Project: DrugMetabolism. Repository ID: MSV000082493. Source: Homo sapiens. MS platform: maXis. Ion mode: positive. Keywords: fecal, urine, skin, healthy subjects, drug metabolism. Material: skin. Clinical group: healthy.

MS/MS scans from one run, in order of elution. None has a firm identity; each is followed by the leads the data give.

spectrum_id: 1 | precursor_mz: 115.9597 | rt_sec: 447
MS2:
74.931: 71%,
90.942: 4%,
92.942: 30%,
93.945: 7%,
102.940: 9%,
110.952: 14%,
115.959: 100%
Reads as inorganic or metal-containing ion. Estimated probability 0.80.

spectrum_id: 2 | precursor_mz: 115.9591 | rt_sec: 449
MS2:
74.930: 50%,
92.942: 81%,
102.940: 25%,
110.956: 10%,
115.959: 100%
Reads as inorganic or metal-containing ion. Estimated probability 0.80.

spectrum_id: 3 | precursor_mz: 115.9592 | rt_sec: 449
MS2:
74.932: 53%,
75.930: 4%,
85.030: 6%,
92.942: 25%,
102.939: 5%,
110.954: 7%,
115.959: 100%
Reads as inorganic or metal-containing ion. Estimated probability 0.80.

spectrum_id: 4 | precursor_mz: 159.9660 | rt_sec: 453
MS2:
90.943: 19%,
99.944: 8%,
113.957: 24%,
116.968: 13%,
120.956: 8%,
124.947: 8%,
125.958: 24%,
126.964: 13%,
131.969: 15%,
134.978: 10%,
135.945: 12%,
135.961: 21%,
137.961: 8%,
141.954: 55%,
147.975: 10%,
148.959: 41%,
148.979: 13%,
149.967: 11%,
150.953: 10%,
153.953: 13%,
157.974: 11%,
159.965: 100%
Reads as inorganic or metal-containing ion. This scan alone may not settle the call. Estimated probability 0.75.

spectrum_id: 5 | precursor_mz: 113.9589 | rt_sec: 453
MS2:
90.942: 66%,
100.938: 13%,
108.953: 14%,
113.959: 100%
Reads as inorganic or metal-containing ion. Estimated probability 0.80.

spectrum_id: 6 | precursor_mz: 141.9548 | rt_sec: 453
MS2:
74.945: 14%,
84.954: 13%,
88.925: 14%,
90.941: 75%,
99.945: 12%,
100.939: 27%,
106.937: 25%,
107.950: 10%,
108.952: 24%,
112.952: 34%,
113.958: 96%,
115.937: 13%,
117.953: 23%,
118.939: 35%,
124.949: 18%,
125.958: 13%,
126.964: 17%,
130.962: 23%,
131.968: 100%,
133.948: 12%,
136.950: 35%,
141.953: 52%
Reads as inorganic or metal-containing ion. Estimated probability 0.80.

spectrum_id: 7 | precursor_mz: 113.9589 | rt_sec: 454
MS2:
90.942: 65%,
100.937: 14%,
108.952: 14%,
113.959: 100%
Reads as inorganic or metal-containing ion. Estimated probability 0.80.

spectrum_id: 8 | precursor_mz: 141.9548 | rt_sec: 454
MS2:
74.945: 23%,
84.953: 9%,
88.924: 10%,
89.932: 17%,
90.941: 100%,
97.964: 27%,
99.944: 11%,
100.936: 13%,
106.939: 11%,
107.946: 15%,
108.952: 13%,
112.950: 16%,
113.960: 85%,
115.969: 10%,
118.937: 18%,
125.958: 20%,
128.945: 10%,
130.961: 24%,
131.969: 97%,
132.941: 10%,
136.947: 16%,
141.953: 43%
Reads as inorganic or metal-containing ion. Estimated probability 0.80.

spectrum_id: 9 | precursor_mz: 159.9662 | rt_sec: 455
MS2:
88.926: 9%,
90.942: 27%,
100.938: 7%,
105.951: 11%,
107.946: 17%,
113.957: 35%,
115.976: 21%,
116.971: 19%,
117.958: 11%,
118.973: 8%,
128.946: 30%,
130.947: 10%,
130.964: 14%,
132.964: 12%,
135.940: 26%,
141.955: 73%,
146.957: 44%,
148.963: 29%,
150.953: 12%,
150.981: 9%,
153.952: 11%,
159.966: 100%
Reads as inorganic or metal-containing ion. This scan alone may not settle the call. Estimated probability 0.77.

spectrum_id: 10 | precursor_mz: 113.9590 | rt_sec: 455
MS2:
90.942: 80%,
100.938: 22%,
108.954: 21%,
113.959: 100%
Reads as inorganic or metal-containing ion. Estimated probability 0.80.

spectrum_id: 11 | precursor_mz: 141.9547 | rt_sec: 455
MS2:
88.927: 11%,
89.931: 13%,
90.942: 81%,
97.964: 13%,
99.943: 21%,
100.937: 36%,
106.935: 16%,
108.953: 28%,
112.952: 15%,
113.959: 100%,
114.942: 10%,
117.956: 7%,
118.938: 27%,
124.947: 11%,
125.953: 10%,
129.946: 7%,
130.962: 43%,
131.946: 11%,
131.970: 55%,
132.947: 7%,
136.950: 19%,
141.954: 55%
Reads as inorganic or metal-containing ion. Estimated probability 0.80.

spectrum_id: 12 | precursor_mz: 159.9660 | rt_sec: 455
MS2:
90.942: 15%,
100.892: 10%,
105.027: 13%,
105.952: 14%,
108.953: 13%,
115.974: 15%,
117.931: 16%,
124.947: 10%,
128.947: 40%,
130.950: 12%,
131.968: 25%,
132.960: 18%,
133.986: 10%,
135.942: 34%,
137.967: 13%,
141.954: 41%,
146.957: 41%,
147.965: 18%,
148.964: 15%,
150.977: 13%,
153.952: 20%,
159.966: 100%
Reads as inorganic or metal-containing ion. This scan alone may not settle the call. Estimated probability 0.78.

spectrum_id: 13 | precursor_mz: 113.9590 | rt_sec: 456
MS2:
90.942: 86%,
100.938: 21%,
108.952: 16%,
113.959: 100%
Reads as inorganic or metal-containing ion. This scan alone may not settle the call. Estimated probability 0.78.

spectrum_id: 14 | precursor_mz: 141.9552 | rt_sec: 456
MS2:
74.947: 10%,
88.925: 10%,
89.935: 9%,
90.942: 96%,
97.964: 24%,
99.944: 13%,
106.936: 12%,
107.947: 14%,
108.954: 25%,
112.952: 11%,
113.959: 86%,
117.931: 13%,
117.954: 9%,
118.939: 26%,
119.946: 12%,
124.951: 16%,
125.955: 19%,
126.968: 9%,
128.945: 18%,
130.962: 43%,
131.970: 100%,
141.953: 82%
Reads as inorganic or metal-containing ion. Estimated probability 0.80.
